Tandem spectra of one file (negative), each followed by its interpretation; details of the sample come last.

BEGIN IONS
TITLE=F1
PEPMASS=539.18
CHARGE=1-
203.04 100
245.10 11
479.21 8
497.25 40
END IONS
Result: Composition C25H31O13-; not identified further. This scan alone may not settle the call. It comes off at 53.2 min. Collision energy 35.

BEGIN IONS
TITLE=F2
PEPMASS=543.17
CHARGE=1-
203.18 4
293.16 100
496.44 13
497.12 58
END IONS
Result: Best ion formula, uncertain: C24H31O14-. This scan alone may not settle the call. It comes off at 51.8 min. Collision energy 35.

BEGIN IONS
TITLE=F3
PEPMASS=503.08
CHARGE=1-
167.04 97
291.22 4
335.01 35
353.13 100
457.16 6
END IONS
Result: Best ion formula, uncertain: C23H19O13-. Another ion of the same compound would help confirm this. It comes off at 50.3 min. Collision energy 35.

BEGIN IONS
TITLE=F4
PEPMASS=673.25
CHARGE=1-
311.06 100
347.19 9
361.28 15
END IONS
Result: Likely formula C34H42O14 ([M-H]-, ion C34H41O14-). Likely class: Lignan glycosides. This scan alone may not settle the call. It comes off at 49.9 min. Collision energy 35.
Chance of each structure for C34H42O14 [M-H]-: 0.23 COc1cc(CC(CO)C(CO)Cc2ccc(OC3OC(COC(=O)c4ccc(O)c(OC)c4)C(O)C(O)C3O)c(OC)c2)ccc1O; 0.77 not listed

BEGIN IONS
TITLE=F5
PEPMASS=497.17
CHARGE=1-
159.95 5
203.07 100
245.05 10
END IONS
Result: Composition C23H29O12-; not identified further. This scan alone may not settle the call. It comes off at 50.7 min. Collision energy 35.

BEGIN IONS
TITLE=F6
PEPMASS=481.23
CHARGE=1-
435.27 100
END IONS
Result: Best ion formula, uncertain: C21H37O12-. This scan alone may not settle the call. It comes off at 50.6 min. Collision energy 35.

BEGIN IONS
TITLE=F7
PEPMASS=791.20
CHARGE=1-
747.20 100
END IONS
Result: Best ion formula, uncertain: C36H39O20-. This scan alone may not settle the call. It comes off at 52.3 min. Collision energy 35.

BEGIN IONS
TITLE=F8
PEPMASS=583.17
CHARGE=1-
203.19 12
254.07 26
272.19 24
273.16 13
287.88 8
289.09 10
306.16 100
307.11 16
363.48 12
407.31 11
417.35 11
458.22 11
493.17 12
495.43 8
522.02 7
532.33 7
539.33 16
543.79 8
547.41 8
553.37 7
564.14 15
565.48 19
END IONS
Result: Best ion formula, uncertain: C26H31O15-. This scan alone may not settle the call. It comes off at 53.6 min. Collision energy 35.

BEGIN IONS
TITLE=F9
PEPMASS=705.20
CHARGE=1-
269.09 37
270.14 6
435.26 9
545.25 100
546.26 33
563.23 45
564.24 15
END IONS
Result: Composition C33H37O17-; not identified further. This scan alone may not settle the call. It comes off at 50.3 min. Collision energy 35.

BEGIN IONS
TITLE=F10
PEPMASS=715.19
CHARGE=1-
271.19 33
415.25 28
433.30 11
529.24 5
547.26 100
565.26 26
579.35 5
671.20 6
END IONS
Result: Best ion formula, uncertain: C34H35O17-. This scan alone may not settle the call. It comes off at 52.6 min. Collision energy 35.

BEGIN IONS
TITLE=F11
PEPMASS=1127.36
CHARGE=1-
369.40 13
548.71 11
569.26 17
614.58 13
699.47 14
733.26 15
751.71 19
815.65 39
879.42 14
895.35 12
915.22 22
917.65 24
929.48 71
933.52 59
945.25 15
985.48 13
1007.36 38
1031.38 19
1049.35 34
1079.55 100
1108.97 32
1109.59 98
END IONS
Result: Best ion formula, uncertain: C54H63O26-. This scan alone may not settle the call. It comes off at 51.2 min. Collision energy 35.

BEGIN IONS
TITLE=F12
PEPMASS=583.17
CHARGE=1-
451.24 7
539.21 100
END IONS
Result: Best ion formula, uncertain: C26H31O15-. This scan alone may not settle the call. It comes off at 53.1 min. Collision energy 35.

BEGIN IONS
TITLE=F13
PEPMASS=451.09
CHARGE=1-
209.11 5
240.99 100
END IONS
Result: Best ion formula, uncertain: C17H23O12S-. This scan alone may not settle the call. It comes off at 50.5 min. Collision energy 35.

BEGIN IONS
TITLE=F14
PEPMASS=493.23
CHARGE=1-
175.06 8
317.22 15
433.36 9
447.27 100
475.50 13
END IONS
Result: Composition C22H37O12-; not identified further. Another ion of the same compound would help confirm this. It comes off at 51.6 min. Collision energy 35.

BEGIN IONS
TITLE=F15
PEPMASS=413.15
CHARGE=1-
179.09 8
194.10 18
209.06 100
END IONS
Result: Composition C19H25O10-; not identified further. This scan alone may not settle the call. It comes off at 51.3 min. Collision energy 35.

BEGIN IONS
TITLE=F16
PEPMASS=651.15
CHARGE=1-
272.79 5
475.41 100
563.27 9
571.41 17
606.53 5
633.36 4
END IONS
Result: Best ion formula, uncertain: C29H31O17-. Another ion of the same compound would help confirm this. It comes off at 51.8 min. Collision energy 35.

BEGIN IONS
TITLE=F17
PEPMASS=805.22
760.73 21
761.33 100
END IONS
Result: Best ion formula, uncertain: C37H41O20-. This scan alone may not settle the call. It comes off at 54.0 min. Collision energy 35.

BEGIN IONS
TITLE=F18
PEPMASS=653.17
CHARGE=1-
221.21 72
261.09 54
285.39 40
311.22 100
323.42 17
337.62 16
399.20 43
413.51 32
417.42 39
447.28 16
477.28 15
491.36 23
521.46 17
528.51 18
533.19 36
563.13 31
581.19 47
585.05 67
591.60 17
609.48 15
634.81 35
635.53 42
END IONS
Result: Best ion formula, uncertain: C29H33O17-. This scan alone may not settle the call. It comes off at 49.9 min. Collision energy 35.

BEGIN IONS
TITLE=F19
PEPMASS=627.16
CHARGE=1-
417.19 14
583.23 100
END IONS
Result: Best ion formula, uncertain: C27H31O17-. Another ion of the same compound would help confirm this. It comes off at 49.6 min. Collision energy 35.

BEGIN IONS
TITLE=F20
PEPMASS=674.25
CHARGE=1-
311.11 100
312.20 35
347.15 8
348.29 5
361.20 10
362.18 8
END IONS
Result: Likely formula C34H42O14 ([M-H]-, ion C34H41O14-). Likely class: Lignan glycosides. What was isolated is the M+1 isotope of that ion. It comes off at 49.9 min. Collision energy 35.

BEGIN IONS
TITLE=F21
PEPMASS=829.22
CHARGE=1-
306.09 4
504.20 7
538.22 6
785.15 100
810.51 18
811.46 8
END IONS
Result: Best ion formula, uncertain: C39H41O20-. This scan alone may not settle the call. It comes off at 55.4 min. Collision energy 35.

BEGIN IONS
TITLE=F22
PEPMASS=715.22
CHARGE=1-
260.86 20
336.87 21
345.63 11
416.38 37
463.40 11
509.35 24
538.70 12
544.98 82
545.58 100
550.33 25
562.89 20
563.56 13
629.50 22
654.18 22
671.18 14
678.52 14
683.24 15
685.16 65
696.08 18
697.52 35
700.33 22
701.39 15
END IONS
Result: Best ion formula, uncertain: C35H39O16-. Another ion of the same compound would help confirm this. It comes off at 50.8 min. Collision energy 35.

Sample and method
Listed for the study as a whole: Petroselinum crispum, blank sample
Instrument: LTQ-FT (Thermo Fisher Scientific)
Sample metadata: cultivar: Paramount; treatment: cultivation shelf grown; tissue: root; organism: Petroselinum crispum
Title: LC-MS analysis of parsley
Accession: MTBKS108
